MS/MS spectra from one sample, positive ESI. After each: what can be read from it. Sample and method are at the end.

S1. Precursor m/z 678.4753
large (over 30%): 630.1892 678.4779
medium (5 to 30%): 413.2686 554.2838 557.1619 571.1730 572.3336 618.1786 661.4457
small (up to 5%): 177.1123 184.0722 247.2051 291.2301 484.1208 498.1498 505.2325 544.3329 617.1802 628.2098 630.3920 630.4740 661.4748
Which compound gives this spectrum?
Tentative composition C35H68NO11+. A better scan would help confirm this. Much of the strong signal is not assigned to this ion. Elutes at 81 s.

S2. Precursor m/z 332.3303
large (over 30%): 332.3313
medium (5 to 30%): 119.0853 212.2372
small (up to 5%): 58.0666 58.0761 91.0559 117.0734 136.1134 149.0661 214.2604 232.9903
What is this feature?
Tentatively Benzyl-dimethyl-tetradecylammonium, CCCCCCCCCCCCCC[N+](C)(C)Cc1ccccc1 or a related isomer (C23H42N, [M]+). Likely class: Benzene and substituted derivatives. A better scan would help confirm this. Confidence 0.54. Elutes at 84 s.
Candidates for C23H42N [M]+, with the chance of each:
14% Benzyl-dimethyl-tetradecylammonium, CCCCCCCCCCCCCC[N+](C)(C)Cc1ccccc1
6% dodecyl-[(3-ethylphenyl)methyl]-dimethylazanium, CCCCCCCCCCCC[N+](C)(C)Cc1cccc(CC)c1
3% dodecyl-[(4-ethylphenyl)methyl]-dimethylazanium, CCCCCCCCCCCC[N+](C)(C)Cc1ccc(CC)cc1
77% not listed
Peaks:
119.0853: C9H11+
212.2372: C14H30N+ (loss of C9H12)
332.3313: C23H42N+ precursor

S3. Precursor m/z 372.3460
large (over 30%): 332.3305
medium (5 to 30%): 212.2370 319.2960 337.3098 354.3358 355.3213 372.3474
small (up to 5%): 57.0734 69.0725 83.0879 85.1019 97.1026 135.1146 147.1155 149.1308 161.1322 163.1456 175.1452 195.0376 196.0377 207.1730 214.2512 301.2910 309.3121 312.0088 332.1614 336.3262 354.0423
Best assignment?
Ion formula C22H46NO3+; adduct and structure open. Elutes at 84 s.

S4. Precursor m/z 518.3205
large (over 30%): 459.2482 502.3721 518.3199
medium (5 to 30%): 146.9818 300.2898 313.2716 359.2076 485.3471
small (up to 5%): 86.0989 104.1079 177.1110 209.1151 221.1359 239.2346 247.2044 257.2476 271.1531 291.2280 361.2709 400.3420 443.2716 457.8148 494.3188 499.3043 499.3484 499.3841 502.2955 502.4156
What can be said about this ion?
A weak lead: LPC 16:0, C24H50NO7P, [M+Na]+. Elutes at 91 s.

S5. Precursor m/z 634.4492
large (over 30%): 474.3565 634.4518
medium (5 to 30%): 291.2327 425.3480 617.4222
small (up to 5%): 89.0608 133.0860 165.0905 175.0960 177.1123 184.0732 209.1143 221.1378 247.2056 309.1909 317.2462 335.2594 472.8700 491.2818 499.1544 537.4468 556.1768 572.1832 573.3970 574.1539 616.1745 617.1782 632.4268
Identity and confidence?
Ion formula C33H64NO10+; adduct and structure open. A better scan would help confirm this. Confidence 0.95. Elutes at 84 s.
Peaks:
177.1123: C8H17O4+
247.2056: C17H27O+
291.2327: C19H31O2+
491.2818: C24H43O10+ (loss of C9H21N)
617.4222: C33H61O10+ (loss of NH3)
634.4518: C33H64NO10+ precursor

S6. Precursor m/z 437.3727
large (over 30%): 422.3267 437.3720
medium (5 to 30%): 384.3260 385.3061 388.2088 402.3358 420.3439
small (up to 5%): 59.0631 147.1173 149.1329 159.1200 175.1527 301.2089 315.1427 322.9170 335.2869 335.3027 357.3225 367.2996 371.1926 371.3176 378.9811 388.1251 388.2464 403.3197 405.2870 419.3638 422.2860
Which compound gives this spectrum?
Tentative composition C26H49N2O3+. A better scan would help confirm this. Much of the strong signal is not assigned to this ion. Elutes at 60 s.

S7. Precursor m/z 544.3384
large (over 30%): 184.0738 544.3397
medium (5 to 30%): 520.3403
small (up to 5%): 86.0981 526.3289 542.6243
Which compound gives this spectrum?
Likely formula C28H50NO7P ([M+H]+, ion C28H51NO7P+). Confidence 0.89. Elutes at 71 s.
Peaks:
184.0738: C5H15NO4P+
526.3289: C28H49NO6P+ (loss of H2O)
544.3397: C28H51NO7P+ precursor

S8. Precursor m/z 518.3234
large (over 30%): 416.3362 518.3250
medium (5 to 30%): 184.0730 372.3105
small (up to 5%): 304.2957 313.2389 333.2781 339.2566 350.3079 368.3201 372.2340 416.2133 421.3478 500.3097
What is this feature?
Tentative composition C26H49NO7P+. Elutes at 63 s.

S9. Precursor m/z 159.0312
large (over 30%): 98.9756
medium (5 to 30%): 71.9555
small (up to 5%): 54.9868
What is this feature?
Reads as inorganic or metal-containing ion. Confidence 0.80. Elutes at 64 s.

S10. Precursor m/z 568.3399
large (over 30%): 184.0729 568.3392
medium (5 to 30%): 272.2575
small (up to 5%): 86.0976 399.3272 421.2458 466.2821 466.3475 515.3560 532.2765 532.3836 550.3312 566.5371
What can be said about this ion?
Tentative composition C30H51NO7P+. Confidence 0.68. Elutes at 69 s.
Peaks:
184.0729: C5H15NO4P+
272.2575: C16H34NO2+
550.3312: C30H49NO6P+ (loss of H2O)
568.3392: C30H51NO7P+ precursor

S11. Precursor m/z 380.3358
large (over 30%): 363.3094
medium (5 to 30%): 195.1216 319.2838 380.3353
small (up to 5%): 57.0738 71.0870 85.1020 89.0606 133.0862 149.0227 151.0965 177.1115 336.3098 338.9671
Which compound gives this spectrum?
Likely 3,6,9,12-Tetraoxatetracosan-1-ol, CCCCCCCCCCCCOCCOCCOCCOCCO or a close isomer (C20H42O5, [M+NH4]+). Confidence 0.71. Elutes at 93 s.
Candidates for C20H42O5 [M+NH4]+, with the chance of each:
71% 3,6,9,12-Tetraoxatetracosan-1-ol, CCCCCCCCCCCCOCCOCCOCCOCCO
3% 2-[2-[2-[2-(9-methylundecoxy)ethoxy]ethoxy]ethoxy]ethanol, CCC(C)CCCCCCCCOCCOCCOCCOCCO
3% 2-[2-[2-[2-(10-methylundecoxy)ethoxy]ethoxy]ethoxy]ethanol, CC(C)CCCCCCCCCOCCOCCOCCOCCO
23% not listed
Peaks:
195.1216: C8H19O5+ (loss of C12H27N)
319.2838: C18H39O4+ (loss of C2H7NO)
363.3094: C20H43O5+ (loss of NH3)
380.3353: C20H46NO5+ precursor

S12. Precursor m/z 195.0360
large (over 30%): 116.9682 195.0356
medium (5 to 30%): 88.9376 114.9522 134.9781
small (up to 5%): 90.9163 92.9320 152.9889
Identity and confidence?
Reads as inorganic or metal-containing ion. Confidence 0.80. Elutes at 67 s.

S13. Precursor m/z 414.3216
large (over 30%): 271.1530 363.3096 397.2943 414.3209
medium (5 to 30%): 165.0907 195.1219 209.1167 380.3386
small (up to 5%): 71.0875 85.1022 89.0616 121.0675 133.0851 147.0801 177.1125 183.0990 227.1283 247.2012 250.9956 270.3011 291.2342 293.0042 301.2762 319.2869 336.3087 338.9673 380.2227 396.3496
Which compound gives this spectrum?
Tentative formulas, best first: C23H44NO5+ (70% of fragment height). Under C23H44NO5+: main product ions: 397.2943 C23H41O5+, 271.1530 C14H23O5+, 209.1167 C12H17O3+, 195.1219 C8H19O5+, 165.0907 C10H13O2+. Elutes at 93 s.

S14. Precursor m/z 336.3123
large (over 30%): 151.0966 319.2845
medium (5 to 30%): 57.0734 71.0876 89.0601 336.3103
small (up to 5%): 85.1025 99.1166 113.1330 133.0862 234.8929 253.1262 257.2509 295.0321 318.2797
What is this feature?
Tentatively Triethylene Glycol Monododecyl Ether, CCCCCCCCCCCCOCCOCCOCCO or a related isomer (C18H38O4, [M+NH4]+). Confidence 0.66. Elutes at 92 s.
Candidates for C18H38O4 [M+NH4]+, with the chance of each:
66% Triethylene Glycol Monododecyl Ether, CCCCCCCCCCCCOCCOCCOCCO
7% 2-[2-[2-(10-methylundecoxy)ethoxy]ethoxy]ethanol, CC(C)CCCCCCCCCOCCOCCOCCO
4% 2-[2-[2-(3-methylundecoxy)ethoxy]ethoxy]ethanol, CCCCCCCCC(C)CCOCCOCCOCCO
4% 2-[2-[2-(9-methylundecoxy)ethoxy]ethoxy]ethanol, CCC(C)CCCCCCCCOCCOCCOCCO
19% not listed
Peaks:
151.0966: C6H15O4+ (loss of C12H27N)
319.2845: C18H39O4+ (loss of NH3)
336.3103: C18H42NO4+ precursor

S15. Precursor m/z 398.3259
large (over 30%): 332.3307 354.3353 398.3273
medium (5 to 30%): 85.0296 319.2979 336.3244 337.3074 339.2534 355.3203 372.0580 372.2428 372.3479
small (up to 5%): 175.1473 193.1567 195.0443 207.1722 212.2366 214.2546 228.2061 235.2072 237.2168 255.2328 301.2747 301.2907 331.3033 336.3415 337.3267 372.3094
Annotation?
Tentative composition C23H44NO4+. Elutes at 85 s.

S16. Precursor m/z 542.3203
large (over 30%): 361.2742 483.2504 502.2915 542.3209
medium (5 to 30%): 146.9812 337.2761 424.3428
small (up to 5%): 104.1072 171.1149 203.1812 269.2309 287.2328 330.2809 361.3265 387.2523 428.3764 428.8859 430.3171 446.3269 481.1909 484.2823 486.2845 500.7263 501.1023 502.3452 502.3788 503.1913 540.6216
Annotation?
Likely formula C26H50NO7P ([M+Na]+, ion C26H50NNaO7P+). A better scan would help confirm this. Confidence 0.85. Elutes at 76 s.
Peaks:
146.9812: C2H5NaO4P+
361.2742: C23H37O3+ (loss of C3H13NNaO4P)
424.3428: C25H46NO4+ (loss of CH4NaO3P)
483.2504: C23H41NaO7P+ (loss of C3H9N)
542.3209: C26H50NNaO7P+ precursor

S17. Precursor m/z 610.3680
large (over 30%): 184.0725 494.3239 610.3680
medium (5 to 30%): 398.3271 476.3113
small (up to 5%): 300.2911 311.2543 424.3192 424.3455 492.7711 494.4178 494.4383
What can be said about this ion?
Likely the lipid PC 21:1;O2 (C29H56NO10P, [M+H]+). A better scan would help confirm this. Confidence 0.74. Elutes at 66 s.
Peaks:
184.0725: C5H15NO4P+
398.3271: C23H44NO4+
476.3113: C24H47NO6P+ (loss of C5H10O4)
494.3239: C24H49NO7P+ (loss of C5H8O3)
610.3680: C29H57NO10P+ precursor

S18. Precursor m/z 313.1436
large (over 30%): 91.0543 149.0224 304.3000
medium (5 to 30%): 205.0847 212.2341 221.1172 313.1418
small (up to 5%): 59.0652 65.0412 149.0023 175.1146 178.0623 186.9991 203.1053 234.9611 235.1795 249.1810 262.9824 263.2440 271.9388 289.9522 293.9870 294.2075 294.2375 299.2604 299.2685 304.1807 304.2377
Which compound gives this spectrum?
Tentatively Benzyl butyl phthalate, CCCCOC(=O)c1ccccc1C(=O)OCc1ccccc1 or a related isomer (C19H20O4, [M+H]+). A better scan would help confirm this. Confidence 0.54. Elutes at 63 s.
Candidates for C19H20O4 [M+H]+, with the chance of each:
54% Benzyl butyl phthalate, CCCCOC(=O)c1ccccc1C(=O)OCc1ccccc1
46% not listed
Peaks:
91.0543: C7H7+
149.0224: C8H5O3+ (loss of C11H16O)
205.0847: C12H13O3+ (loss of C7H8O)
221.1172: C13H17O3+ (loss of C6H4O)
313.1418: C19H21O4+ precursor

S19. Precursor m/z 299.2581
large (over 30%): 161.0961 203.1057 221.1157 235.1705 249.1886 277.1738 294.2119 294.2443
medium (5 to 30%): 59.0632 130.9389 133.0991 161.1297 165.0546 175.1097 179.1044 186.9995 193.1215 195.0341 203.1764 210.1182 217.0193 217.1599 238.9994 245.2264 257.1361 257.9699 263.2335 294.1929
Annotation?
Tentative composition C18H35O3+. A better scan would help confirm this. Much of the strong signal is not assigned to this ion. Elutes at 62 s.

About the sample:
Organism or sample type: Rattus norvegicus
Preparation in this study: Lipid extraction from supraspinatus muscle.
Sample: health: rotator cuff tear; material: supraspinatus muscle; time: 60 days after surgery; setting: right shoulder
Project: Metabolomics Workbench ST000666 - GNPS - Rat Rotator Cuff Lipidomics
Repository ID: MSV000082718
